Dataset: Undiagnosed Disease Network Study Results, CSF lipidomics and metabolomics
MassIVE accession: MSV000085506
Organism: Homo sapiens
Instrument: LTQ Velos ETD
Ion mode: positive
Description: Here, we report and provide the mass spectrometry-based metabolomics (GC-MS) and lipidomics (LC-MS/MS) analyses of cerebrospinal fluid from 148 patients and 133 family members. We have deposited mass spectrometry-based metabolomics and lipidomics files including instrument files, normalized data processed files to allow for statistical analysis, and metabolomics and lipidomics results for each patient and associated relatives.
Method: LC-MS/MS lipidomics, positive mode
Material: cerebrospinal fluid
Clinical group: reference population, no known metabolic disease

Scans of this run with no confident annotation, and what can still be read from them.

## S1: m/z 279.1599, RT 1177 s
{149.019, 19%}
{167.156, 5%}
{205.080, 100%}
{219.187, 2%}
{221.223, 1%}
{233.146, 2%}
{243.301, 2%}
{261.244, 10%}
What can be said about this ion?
Ion formula probably C16H23O4+. Some main peaks are unassigned, so the spectrum may be mixed.

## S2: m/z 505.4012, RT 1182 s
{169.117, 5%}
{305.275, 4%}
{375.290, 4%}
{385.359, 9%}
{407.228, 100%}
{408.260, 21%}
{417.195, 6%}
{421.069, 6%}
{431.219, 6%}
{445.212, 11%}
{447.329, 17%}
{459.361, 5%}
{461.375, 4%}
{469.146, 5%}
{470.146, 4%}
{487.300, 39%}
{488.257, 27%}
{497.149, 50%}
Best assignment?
Ion formula probably C30H53N2O4+. This scan alone may not settle the call. Some main peaks are unassigned, so the spectrum may be mixed.

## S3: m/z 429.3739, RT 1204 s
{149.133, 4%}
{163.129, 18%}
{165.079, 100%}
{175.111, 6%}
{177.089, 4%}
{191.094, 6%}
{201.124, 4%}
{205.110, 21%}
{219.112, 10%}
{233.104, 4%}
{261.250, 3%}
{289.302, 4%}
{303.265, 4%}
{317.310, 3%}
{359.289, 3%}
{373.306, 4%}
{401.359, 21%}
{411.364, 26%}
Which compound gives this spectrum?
Ion formula probably C29H49O2+. Some main peaks are unassigned, so the spectrum may be mixed.

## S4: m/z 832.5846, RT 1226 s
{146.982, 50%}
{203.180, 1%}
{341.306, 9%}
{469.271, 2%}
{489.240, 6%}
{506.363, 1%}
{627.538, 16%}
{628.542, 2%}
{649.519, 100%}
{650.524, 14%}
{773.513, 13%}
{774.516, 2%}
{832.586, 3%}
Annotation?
A weak lead: PC 38:4, C46H84NO8P, [M+Na]+. Estimated probability 0.50.
Fragment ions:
- 146.982: C2H5NaO4P+
- 341.306: C21H41O3+
- 489.240: C25H39NaO6P+
- 627.538: C41H71O4+
- 773.513: C43H75NaO8P+ loss of C3H9N
- 832.586: C46H84NNaO8P+ (precursor)

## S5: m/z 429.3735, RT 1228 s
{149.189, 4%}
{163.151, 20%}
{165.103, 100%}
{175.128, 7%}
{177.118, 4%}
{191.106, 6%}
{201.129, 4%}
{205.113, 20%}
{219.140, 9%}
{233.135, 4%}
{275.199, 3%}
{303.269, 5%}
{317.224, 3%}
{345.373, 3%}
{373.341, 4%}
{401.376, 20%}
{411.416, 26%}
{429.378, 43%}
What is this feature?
Composition C29H49O2+; not identified further. This scan alone may not settle the call. Some main peaks are unassigned, so the spectrum may be mixed.

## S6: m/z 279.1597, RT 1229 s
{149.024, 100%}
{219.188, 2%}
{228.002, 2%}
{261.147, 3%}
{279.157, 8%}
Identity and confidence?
Ion C16H23O4+, likely [M+H]+ of C16H22O4; structure open. Estimated probability 0.85.
Structure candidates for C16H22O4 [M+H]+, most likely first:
- Dibutyl phthalate, CCCCOC(=O)c1ccccc1C(=O)OCCCC 0.30
- Octyl hydrogen phthalate, CCCCCCCCOC(=O)c1ccccc1C(=O)O 0.05
- Diisobutyl phthalate, CC(C)COC(=O)c1ccccc1C(=O)OCC(C)C 0.05
- something else 0.60
Fragment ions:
- 149.024: C8H5O3+ loss of C8H18O
- 279.157: C16H23O4+ (precursor)

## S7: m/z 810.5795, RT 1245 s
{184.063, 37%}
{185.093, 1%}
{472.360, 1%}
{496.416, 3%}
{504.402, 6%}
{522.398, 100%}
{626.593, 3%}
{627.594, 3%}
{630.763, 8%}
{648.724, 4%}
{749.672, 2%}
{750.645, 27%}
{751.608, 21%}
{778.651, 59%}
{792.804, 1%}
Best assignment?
Ion formula probably C44H84NNaO8P+. What was isolated is the M+2 isotope of that ion.

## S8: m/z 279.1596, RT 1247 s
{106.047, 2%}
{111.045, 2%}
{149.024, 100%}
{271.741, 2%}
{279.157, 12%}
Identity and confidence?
Ion C16H23O4+, likely [M+H]+ of C16H22O4; structure open. Class: Benzene and substituted derivatives. Estimated probability 0.84.
Structure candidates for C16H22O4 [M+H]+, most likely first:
- Dibutyl phthalate, CCCCOC(=O)c1ccccc1C(=O)OCCCC 0.30
- Octyl hydrogen phthalate, CCCCCCCCOC(=O)c1ccccc1C(=O)O 0.07
- Diisobutyl phthalate, CC(C)COC(=O)c1ccccc1C(=O)OCC(C)C 0.06
- something else 0.57
Fragment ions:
- 149.024: C8H5O3+ loss of C8H18O
- 279.157: C16H23O4+ (precursor)

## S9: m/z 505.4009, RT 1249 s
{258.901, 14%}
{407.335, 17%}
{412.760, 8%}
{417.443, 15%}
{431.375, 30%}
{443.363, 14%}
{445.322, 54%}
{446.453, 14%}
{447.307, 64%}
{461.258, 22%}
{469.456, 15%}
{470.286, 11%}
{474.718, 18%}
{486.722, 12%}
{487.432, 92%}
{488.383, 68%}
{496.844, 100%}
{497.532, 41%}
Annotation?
Ion formula probably C30H53N2O4+. This scan alone may not settle the call.

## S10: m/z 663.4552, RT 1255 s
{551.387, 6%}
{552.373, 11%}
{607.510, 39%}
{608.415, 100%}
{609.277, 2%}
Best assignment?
Likely Tris(2,4-di-tert-butylphenyl)phosphate, CC(C)(C)c1ccc(OP(=O)(Oc2ccc(C(C)(C)C)cc2C(C)(C)C)Oc2ccc(C(C)(C)C)cc2C(C)(C)C)c(C(C)(C)C)c1 (C42H63O4P, [M+H]+). This scan alone may not settle the call. Estimated probability 0.78.
Structure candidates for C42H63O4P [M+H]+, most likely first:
- Tris(2,4-di-tert-butylphenyl)phosphate, CC(C)(C)c1ccc(OP(=O)(Oc2ccc(C(C)(C)C)cc2C(C)(C)C)Oc2ccc(C(C)(C)C)cc2C(C)(C)C)c(C(C)(C)C)c1 0.78
- something else 0.22
Fragment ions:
- 552.373: C35H53O3P+•

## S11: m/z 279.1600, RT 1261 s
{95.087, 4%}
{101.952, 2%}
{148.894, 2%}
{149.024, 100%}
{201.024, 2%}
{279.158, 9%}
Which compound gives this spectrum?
Ion C16H23O4+, likely [M+H]+ of C16H22O4; structure open. Class: Benzene and substituted derivatives. Estimated probability 0.87.
Structure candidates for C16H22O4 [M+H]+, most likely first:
- Dibutyl phthalate, CCCCOC(=O)c1ccccc1C(=O)OCCCC 0.30
- Octyl hydrogen phthalate, CCCCCCCCOC(=O)c1ccccc1C(=O)O 0.07
- Diisobutyl phthalate, CC(C)COC(=O)c1ccccc1C(=O)OCC(C)C 0.07
- something else 0.56
Fragment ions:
- 149.024: C8H5O3+ loss of C8H18O
- 279.158: C16H23O4+ (precursor)

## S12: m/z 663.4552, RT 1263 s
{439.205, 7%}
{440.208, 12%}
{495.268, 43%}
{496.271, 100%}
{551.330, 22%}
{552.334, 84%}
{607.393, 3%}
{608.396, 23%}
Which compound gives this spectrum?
Likely Tris(2,4-di-tert-butylphenyl)phosphate, CC(C)(C)c1ccc(OP(=O)(Oc2ccc(C(C)(C)C)cc2C(C)(C)C)Oc2ccc(C(C)(C)C)cc2C(C)(C)C)c(C(C)(C)C)c1 (C42H63O4P, [M+H]+).

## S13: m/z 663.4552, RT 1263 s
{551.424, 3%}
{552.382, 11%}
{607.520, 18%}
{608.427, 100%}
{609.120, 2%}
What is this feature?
Composition C42H64O4P+; not identified further. This scan alone may not settle the call.

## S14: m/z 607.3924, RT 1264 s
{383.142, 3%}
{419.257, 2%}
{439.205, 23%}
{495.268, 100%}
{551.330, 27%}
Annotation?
Ion C38H56O4P+, likely [M+H]+ of C38H55O4P; structure open. Estimated probability 0.88.
Structure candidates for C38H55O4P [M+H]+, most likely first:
- CC(C)(C)c1ccc(OP(=O)(Oc2ccc(C(C)(C)C)cc2C(C)(C)C)Oc2ccc(C(C)(C)C)cc2C(C)(C)C)cc1 (in silico) 0.16
- (2-tert-butylphenyl) bis(2,4-ditert-butylphenyl) phosphate, CC(C)(C)c1ccc(OP(=O)(Oc2ccccc2C(C)(C)C)Oc2ccc(C(C)(C)C)cc2C(C)(C)C)c(C(C)(C)C)c1 0.04
- something else 0.80
Fragment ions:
- 439.205: C26H32O4P+ loss of C12H24
- 495.268: C30H40O4P+ loss of C8H16
- 551.330: C34H48O4P+ loss of C4H8

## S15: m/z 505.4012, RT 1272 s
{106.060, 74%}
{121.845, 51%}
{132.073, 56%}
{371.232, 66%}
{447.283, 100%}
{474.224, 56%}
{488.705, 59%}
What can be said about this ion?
Ion formula probably C30H53N2O4+. This scan alone may not settle the call. Some main peaks are unassigned, so the spectrum may be mixed.

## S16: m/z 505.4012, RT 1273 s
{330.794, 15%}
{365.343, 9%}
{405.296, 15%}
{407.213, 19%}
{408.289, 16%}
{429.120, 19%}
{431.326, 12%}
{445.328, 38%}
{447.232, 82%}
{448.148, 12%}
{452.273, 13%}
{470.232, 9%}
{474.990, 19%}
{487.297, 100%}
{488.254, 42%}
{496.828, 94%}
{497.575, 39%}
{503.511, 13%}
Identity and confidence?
Ion formula probably C30H53N2O4+. This scan alone may not settle the call.

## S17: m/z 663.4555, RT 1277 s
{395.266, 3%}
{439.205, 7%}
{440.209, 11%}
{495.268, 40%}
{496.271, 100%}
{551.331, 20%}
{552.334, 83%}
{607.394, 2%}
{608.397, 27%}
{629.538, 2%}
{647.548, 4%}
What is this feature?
Likely Tris(2,4-di-tert-butylphenyl)phosphate, CC(C)(C)c1ccc(OP(=O)(Oc2ccc(C(C)(C)C)cc2C(C)(C)C)Oc2ccc(C(C)(C)C)cc2C(C)(C)C)c(C(C)(C)C)c1 (C42H63O4P, [M+H]+).

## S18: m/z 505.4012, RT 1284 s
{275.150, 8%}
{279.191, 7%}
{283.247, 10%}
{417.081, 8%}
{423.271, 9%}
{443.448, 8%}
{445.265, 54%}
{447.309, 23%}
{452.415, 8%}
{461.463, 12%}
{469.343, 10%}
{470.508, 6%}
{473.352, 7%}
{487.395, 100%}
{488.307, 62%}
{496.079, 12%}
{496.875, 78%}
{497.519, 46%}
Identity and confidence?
Ion formula probably C30H53N2O4+. This scan alone may not settle the call.

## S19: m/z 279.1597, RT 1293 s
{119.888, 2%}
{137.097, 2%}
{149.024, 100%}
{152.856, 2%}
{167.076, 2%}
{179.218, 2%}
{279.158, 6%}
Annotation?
Tentatively Dibutyl phthalate, CCCCOC(=O)c1ccccc1C(=O)OCCCC or a related isomer (C16H22O4, [M+H]+). Class: Benzene and substituted derivatives. Estimated probability 0.52.
Structure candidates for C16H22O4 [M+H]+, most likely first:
- Dibutyl phthalate, CCCCOC(=O)c1ccccc1C(=O)OCCCC 0.52
- Diisobutyl phthalate, CC(C)COC(=O)c1ccccc1C(=O)OCC(C)C 0.07
- Octyl hydrogen phthalate, CCCCCCCCOC(=O)c1ccccc1C(=O)O 0.06
- something else 0.35
Fragment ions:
- 149.024: C8H5O3+ loss of C8H18O
- 279.158: C16H23O4+ (precursor)

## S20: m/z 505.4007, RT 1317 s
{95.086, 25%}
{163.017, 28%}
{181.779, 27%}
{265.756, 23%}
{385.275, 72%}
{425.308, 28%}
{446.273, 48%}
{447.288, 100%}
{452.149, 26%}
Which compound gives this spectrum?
Ion formula probably C30H53N2O4+. This scan alone may not settle the call.

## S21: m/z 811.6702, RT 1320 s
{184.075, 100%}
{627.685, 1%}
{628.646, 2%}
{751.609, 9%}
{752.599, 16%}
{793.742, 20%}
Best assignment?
Likely the lipid SM 42:3;O2 (C47H91N2O6P, [M+H]+). This scan alone may not settle the call. Estimated probability 0.76.
Fragment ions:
- 184.075: C5H15NO4P+
- 751.609: C44H84N2O5P+ loss of C3H8O
- 752.599: C44H83NO6P+ loss of C3H9N

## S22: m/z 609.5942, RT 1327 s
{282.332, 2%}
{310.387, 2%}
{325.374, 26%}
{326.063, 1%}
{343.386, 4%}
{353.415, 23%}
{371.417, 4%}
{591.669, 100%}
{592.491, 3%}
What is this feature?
Composition C38H77N2O3+; not identified further. This scan alone may not settle the call. Some main peaks are unassigned, so the spectrum may be mixed.

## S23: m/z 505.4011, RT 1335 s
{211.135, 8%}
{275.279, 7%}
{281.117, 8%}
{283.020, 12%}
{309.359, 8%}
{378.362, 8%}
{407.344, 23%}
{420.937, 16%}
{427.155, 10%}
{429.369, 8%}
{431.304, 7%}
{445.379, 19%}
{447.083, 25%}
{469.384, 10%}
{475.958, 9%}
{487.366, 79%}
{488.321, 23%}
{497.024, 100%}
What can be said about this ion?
Ion formula probably C30H53N2O4+. This scan alone may not settle the call.

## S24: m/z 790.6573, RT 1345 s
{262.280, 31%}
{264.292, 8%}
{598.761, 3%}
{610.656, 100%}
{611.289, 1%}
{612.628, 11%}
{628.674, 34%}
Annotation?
Composition C48H88NO7+; not identified further. This scan alone may not settle the call.

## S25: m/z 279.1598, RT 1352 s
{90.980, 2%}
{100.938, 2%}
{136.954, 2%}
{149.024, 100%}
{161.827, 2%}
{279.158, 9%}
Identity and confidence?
Ion C16H23O4+, likely [M+H]+ of C16H22O4; structure open. Class: Benzene and substituted derivatives. Estimated probability 0.85.
Structure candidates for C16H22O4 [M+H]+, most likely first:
- Dibutyl phthalate, CCCCOC(=O)c1ccccc1C(=O)OCCCC 0.30
- Octyl hydrogen phthalate, CCCCCCCCOC(=O)c1ccccc1C(=O)O 0.07
- Diisobutyl phthalate, CC(C)COC(=O)c1ccccc1C(=O)OCC(C)C 0.06
- something else 0.57
Fragment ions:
- 149.024: C8H5O3+ loss of C8H18O
- 279.158: C16H23O4+ (precursor)
